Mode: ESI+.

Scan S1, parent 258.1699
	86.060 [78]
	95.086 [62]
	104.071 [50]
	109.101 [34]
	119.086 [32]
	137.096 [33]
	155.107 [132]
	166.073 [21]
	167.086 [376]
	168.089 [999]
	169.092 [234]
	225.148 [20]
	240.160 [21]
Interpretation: Ion formula C13H24NO4+; adduct and structure open. This scan alone may not settle the call. Much of the strong signal is not assigned to this ion. RT 3.4 min.

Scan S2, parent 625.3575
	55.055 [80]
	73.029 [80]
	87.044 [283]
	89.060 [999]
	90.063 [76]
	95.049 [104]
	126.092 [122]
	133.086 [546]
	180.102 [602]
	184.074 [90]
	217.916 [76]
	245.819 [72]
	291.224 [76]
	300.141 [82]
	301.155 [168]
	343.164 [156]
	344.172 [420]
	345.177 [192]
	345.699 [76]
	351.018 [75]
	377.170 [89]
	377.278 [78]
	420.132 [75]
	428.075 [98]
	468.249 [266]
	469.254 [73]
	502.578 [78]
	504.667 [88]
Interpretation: Tentative composition C34H49N4O7+. This scan alone may not settle the call. RT 3.4 min.
Peaks: m/z 55.055 C4H7+; m/z 73.029 C3H5O2+; m/z 87.044 C4H7O2+; m/z 95.049 C6H7O+; m/z 126.092 C7H12NO+; m/z 180.102 C10H14NO2+; m/z 301.155 C17H21N2O3+; m/z 343.164 C16H25NO7+•; m/z 377.170 C19H25N2O6+; m/z 468.249 C26H34N3O5+

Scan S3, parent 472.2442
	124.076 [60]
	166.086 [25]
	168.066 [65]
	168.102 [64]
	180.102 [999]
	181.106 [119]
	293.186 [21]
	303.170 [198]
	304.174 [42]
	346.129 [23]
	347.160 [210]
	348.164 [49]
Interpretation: Tentative composition C25H34N3O6+. This scan alone may not settle the call. RT 3.4 min.
Peaks: m/z 124.076 C7H10NO+; m/z 168.066 C8H10NO3+; m/z 168.102 C9H14NO2+; m/z 180.102 C10H14NO2+; m/z 303.170 C17H23N2O3+; m/z 347.160 C18H23N2O5+

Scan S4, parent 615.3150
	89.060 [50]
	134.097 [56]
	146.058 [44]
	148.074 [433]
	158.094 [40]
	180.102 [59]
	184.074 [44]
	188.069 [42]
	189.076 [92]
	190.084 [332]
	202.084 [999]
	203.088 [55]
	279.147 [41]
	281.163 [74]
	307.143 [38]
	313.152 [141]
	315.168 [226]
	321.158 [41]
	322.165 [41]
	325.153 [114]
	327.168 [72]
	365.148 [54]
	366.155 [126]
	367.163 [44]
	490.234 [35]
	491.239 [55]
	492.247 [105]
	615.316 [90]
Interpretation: Tentatively Urobilinogen, CCC1=C(C)C(Cc2[nH]c(Cc3[nH]c(CC4NC(=O)C(C)=C4CC)c(C)c3CCC(=O)O)c(CCC(=O)O)c2C)NC1=O (C33H44N4O6, [M+Na]+). Class: Tetrapyrroles and derivatives. RT 3.4 min.
Peaks: m/z 134.097 C9H12N+; m/z 146.058 C7H9NNaO+; m/z 148.074 C7H11NNaO+; m/z 180.102 C10H14NO2+; m/z 184.074 C10H11NNaO+; m/z 188.069 C9H11NNaO2+; m/z 190.084 C9H13NNaO2+; m/z 202.084 C10H13NNaO2+; m/z 279.147 C16H20N2NaO+; m/z 281.163 C16H22N2NaO+; m/z 313.152 C16H22N2NaO3+; m/z 315.168 C16H24N2NaO3+; m/z 321.158 C18H22N2NaO2+; m/z 322.165 C17H24NO5+; m/z 325.153 C17H22N2NaO3+; m/z 327.168 C17H24N2NaO3+; m/z 365.148 C19H22N2NaO4+; m/z 492.247 C26H35N3NaO5+; m/z 615.316 C33H44N4NaO6+ precursor
Structure candidates for C33H44N4O6 [M+Na]+, most likely first: Urobilinogen, CCC1=C(C)C(Cc2[nH]c(Cc3[nH]c(CC4NC(=O)C(C)=C4CC)c(C)c3CCC(=O)O)c(CCC(=O)O)c2C)NC1=O 0.66; CCC1=C(C)C(Cc2[nH]c(Cc3[nH]c(CC4NC(=O)C(CC)=C4C)c(C)c3CCC(=O)O)c(CCC(=O)O)c2C)NC1=O 0.08; something else 0.26

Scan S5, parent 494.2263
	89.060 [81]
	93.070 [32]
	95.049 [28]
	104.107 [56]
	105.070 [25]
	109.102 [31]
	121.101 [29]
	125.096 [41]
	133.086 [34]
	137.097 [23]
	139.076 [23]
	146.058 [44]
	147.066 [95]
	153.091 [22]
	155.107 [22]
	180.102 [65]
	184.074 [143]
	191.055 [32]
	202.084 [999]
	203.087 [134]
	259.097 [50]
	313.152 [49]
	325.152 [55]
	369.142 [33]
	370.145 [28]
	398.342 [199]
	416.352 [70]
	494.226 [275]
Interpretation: Small ions: 147.066 C6H11O4+, 104.107 C5H14NO+, 89.060 C4H9O2+. Formula candidates: C25H33N3NaO6+ 0.10. RT 3.4 min.

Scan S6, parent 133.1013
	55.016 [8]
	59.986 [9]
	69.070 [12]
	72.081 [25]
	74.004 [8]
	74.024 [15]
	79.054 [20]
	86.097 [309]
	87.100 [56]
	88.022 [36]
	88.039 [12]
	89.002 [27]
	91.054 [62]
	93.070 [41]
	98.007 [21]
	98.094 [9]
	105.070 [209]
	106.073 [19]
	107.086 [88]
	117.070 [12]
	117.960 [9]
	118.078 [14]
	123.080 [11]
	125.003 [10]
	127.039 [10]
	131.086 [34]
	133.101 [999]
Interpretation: Precursor loses C2H4 to 105.070, C3H6 to 91.054. Small ions: 131.086 C10H11+, 107.086 C8H11+, 105.070 C8H9+, 93.070 C7H9+, 91.054 C7H7+, 79.054 C6H7+. RT 3.4 min.

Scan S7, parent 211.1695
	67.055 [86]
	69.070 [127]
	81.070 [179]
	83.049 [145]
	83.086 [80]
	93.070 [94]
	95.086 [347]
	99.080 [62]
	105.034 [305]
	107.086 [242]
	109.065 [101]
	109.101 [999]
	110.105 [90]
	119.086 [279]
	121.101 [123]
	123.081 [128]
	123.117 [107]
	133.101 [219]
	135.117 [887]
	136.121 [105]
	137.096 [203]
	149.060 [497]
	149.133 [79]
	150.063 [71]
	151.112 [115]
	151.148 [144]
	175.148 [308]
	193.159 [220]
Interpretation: Ion C13H23O2+, likely [M+H]+ of C13H22O2; structure open. RT 3.4 min.
Peaks: m/z 67.055 C5H7+; m/z 69.070 C5H9+; m/z 81.070 C6H9+; m/z 83.049 C5H7O+; m/z 83.086 C6H11+; m/z 93.070 C7H9+; m/z 95.086 C7H11+; m/z 99.080 C6H11O+; m/z 107.086 C8H11+; m/z 109.065 C7H9O+; m/z 109.101 C8H13+; m/z 121.101 C9H13+ (C4H10O2 lost); m/z 123.081 C8H11O+ (C5H12O lost); m/z 123.117 C9H15+ (C4H8O2 lost); m/z 133.101 C10H13+ (C3H10O2 lost); m/z 135.117 C10H15+ (C3H8O2 lost); m/z 137.096 C9H13O+ (C4H10O lost); m/z 149.133 C11H17+ (C2H6O2 lost); m/z 151.112 C10H15O+ (C3H8O lost); m/z 151.148 C11H19+ (C2H4O2 lost); m/z 175.148 C13H19+ (2 H2O lost); m/z 193.159 C13H21O+ (H2O lost)

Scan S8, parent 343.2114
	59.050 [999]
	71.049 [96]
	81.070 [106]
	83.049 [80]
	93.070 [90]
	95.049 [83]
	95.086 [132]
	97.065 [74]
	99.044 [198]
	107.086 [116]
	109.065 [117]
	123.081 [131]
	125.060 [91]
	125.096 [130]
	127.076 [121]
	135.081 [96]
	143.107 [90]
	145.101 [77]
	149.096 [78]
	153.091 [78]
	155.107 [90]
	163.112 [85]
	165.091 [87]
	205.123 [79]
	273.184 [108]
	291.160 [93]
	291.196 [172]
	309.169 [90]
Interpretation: Tentative composition C18H31O6+. RT 3.4 min.
Peaks: m/z 59.050 C3H7O+; m/z 71.049 C4H7O+; m/z 81.070 C6H9+; m/z 83.049 C5H7O+; m/z 93.070 C7H9+; m/z 95.049 C6H7O+; m/z 95.086 C7H11+; m/z 97.065 C6H9O+; m/z 99.044 C5H7O2+; m/z 107.086 C8H11+; m/z 109.065 C7H9O+; m/z 123.081 C8H11O+; m/z 125.060 C7H9O2+; m/z 125.096 C8H13O+; m/z 127.076 C7H11O2+; m/z 135.081 C9H11O+; m/z 143.107 C8H15O2+; m/z 145.101 C11H13+; m/z 149.096 C10H13O+; m/z 153.091 C9H13O2+; m/z 155.107 C9H15O2+; m/z 163.112 C11H15O+; m/z 165.091 C10H13O2+; m/z 291.160 C17H23O4+ (CH8O2 lost); m/z 309.169 C17H25O5+ (CH6O lost)

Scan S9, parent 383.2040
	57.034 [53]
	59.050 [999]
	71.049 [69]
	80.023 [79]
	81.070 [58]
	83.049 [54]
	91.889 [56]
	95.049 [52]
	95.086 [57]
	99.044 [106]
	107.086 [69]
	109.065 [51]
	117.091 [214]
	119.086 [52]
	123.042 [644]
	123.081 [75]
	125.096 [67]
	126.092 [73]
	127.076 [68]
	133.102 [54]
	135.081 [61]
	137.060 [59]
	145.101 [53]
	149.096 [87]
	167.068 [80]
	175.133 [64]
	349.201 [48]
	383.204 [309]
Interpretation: Ion C18H32NaO7+, likely [M+Na]+ of C18H32O7; structure open. This ion alone may not settle the call. RT 3.4 min.
Peaks: m/z 57.034 C3H5O+; m/z 59.050 C3H7O+; m/z 71.049 C4H7O+; m/z 81.070 C6H9+; m/z 83.049 C5H7O+; m/z 95.049 C6H7O+; m/z 95.086 C7H11+; m/z 99.044 C5H7O2+; m/z 107.086 C8H11+; m/z 109.065 C7H9O+; m/z 117.091 C6H13O2+; m/z 119.086 C9H11+; m/z 123.042 C5H8NaO2+; m/z 123.081 C8H11O+; m/z 125.096 C8H13O+; m/z 127.076 C7H11O2+; m/z 133.102 C10H13+; m/z 135.081 C9H11O+; m/z 137.060 C8H9O2+; m/z 145.101 C11H13+; m/z 149.096 C10H13O+; m/z 167.068 C7H12NaO3+; m/z 175.133 C9H19O3+; m/z 383.204 C18H32NaO7+ precursor

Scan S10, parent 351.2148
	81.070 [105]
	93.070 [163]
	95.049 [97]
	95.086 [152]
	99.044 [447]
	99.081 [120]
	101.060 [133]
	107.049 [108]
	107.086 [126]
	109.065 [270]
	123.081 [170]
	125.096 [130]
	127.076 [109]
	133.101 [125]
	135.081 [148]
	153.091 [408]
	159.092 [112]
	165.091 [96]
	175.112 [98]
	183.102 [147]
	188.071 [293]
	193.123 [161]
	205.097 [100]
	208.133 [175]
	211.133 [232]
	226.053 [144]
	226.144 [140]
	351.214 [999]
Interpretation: Ion C18H32NaO5+, likely [M+Na]+ of C18H32O5; structure open. This scan alone may not settle the call. RT 3.4 min.
Peaks: m/z 81.070 C6H9+; m/z 93.070 C7H9+; m/z 95.049 C6H7O+; m/z 95.086 C7H11+; m/z 99.044 C5H7O2+; m/z 99.081 C6H11O+; m/z 101.060 C5H9O2+; m/z 107.049 C7H7O+; m/z 107.086 C8H11+; m/z 109.065 C7H9O+; m/z 123.081 C8H11O+; m/z 125.096 C8H13O+; m/z 127.076 C7H11O2+; m/z 133.101 C10H13+; m/z 135.081 C9H11O+; m/z 153.091 C9H13O2+; m/z 165.091 C10H13O2+; m/z 175.112 C12H15O+; m/z 183.102 C10H15O3+; m/z 193.123 C12H17O2+; m/z 211.133 C12H19O3+; m/z 351.214 C18H32NaO5+ precursor

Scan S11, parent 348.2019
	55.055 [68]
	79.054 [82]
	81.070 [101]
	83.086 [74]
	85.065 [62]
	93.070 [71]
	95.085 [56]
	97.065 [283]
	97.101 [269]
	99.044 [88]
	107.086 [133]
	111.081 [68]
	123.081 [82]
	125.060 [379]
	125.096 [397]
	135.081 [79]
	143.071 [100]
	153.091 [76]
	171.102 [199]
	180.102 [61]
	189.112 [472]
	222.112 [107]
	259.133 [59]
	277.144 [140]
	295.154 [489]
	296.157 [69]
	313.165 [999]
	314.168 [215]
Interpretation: Tentative composition C16H30NO7+. RT 3.4 min.
Peaks: m/z 55.055 C4H7+; m/z 79.054 C6H7+; m/z 81.070 C6H9+; m/z 83.086 C6H11+; m/z 85.065 C5H9O+; m/z 93.070 C7H9+; m/z 95.085 C7H11+; m/z 97.065 C6H9O+; m/z 97.101 C7H13+; m/z 99.044 C5H7O2+; m/z 107.086 C8H11+; m/z 111.081 C7H11O+; m/z 123.081 C8H11O+; m/z 125.060 C7H9O2+; m/z 125.096 C8H13O+; m/z 135.081 C9H11O+; m/z 143.071 C7H11O3+; m/z 153.091 C9H13O2+; m/z 171.102 C9H15O3+; m/z 180.102 C10H14NO2+; m/z 189.112 C9H17O4+; m/z 259.133 C16H19O3+ (H11NO4 lost); m/z 277.144 C16H21O4+ (H9NO3 lost); m/z 295.154 C16H23O5+ (2 H2O + NH3 lost); m/z 313.165 C16H25O6+ (H2O + NH3 lost)

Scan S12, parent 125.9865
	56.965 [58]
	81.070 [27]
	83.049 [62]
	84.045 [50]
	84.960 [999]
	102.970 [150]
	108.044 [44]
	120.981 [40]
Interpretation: Probably not a sample metabolite as such: calcium adduct ion, CaC3H4NO2+. RT 3.5 min.

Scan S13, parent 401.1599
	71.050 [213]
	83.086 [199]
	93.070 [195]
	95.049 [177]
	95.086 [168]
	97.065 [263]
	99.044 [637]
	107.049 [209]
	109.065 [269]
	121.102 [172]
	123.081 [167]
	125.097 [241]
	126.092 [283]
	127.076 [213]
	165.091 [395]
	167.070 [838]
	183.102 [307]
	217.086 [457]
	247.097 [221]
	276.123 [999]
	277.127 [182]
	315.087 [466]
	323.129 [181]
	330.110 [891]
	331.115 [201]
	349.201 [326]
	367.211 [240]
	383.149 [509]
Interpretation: Precursor loses H2O to 383.149. Small ions: 165.091 C10H13O2+, 127.076 C7H11O2+, 126.092 C7H12NO+, 125.097 C8H13O+, 123.081 C8H11O+, 121.102 C9H13+, 109.065 C7H9O+, 107.049 C7H7O+, 99.044 C5H7O2+, 97.065 C6H9O+, 95.086 C7H11+, 95.049 C6H7O+, 93.070 C7H9+, 83.086 C6H11+, 71.050 C4H7O+. RT 3.5 min.

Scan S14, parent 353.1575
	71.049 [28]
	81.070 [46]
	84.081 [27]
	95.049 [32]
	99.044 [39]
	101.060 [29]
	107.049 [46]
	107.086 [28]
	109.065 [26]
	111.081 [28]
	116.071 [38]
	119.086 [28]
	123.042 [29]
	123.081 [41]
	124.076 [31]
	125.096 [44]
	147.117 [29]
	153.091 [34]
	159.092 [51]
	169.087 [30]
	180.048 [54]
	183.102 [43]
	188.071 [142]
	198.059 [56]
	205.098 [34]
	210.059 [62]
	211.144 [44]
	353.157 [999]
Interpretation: Small ions: 169.087 C9H13O3+, 159.092 C10H11N2+, 153.091 C9H13O2+, 147.117 C11H15+, 125.096 C8H13O+, 124.076 C7H10NO+, 123.081 C8H11O+, 119.086 C9H11+, 116.071 C5H10NO2+, 111.081 C7H11O+, 109.065 C7H9O+, 107.086 C8H11+, 107.049 C7H7O+, 101.060 C5H9O2+, 99.044 C5H7O2+, 95.049 C6H7O+, 84.081 C5H10N+, 81.070 C6H9+, 71.049 C4H7O+. RT 3.5 min.

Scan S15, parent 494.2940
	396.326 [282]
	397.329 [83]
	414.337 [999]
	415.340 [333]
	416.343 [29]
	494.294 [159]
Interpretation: Ion C27H44NO5S+, likely [M+H]+ of C27H43NO5S; structure open. RT 3.5 min.
Peaks: m/z 396.326 C27H42NO+ (H2O4S lost); m/z 414.337 C27H44NO2+ (SO3 lost); m/z 494.294 C27H44NO5S+ precursor

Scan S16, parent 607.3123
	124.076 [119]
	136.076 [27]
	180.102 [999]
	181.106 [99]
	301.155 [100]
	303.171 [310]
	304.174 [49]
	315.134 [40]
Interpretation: Tentative composition C33H43N4O7+. Class: Tetrapyrroles and derivatives. RT 3.5 min.
Peaks: m/z 124.076 C7H10NO+; m/z 180.102 C10H14NO2+; m/z 301.155 C17H21N2O3+; m/z 303.171 C17H23N2O3+; m/z 315.134 C17H19N2O4+

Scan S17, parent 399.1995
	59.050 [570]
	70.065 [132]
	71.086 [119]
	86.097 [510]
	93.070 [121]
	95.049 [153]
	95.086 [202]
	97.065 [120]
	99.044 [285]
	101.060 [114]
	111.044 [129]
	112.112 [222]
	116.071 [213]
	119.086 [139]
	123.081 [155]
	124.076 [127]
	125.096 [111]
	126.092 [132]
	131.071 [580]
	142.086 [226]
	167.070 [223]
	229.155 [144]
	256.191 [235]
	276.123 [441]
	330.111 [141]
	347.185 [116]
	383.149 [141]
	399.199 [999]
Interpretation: Small ions: 142.086 C7H12NO2+, 131.071 C6H11O3+, 126.092 C7H12NO+, 125.096 C8H13O+, 124.076 C7H10NO+, 123.081 C8H11O+, 119.086 C9H11+, 116.071 C5H10NO2+, 112.112 C7H14N+, 111.044 C6H7O2+, 101.060 C5H9O2+, 99.044 C5H7O2+, 97.065 C6H9O+, 95.086 C7H11+, 95.049 C6H7O+, 93.070 C7H9+, 86.097 C5H12N+, 71.086 C5H11+, 70.065 C4H8N+, 59.050 C3H7O+. RT 3.5 min.

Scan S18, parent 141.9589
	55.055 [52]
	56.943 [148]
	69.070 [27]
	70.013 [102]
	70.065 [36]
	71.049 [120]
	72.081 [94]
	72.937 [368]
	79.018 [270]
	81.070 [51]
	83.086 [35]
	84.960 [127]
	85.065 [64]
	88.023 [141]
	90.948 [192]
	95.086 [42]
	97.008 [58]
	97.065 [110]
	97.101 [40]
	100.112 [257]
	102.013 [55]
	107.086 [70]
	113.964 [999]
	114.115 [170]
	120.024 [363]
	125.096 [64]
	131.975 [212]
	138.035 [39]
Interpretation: Probably not a sample metabolite as such: iron adduct ion, FeC3H4NO2+. RT 3.5 min.

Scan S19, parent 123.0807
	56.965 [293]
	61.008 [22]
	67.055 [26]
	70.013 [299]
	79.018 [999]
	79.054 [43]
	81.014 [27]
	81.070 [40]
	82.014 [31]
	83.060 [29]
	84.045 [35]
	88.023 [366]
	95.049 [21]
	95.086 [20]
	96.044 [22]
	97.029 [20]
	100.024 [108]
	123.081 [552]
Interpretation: Ion C8H11O+, likely [M+H]+ of C8H10O; structure open. RT 3.5 min.
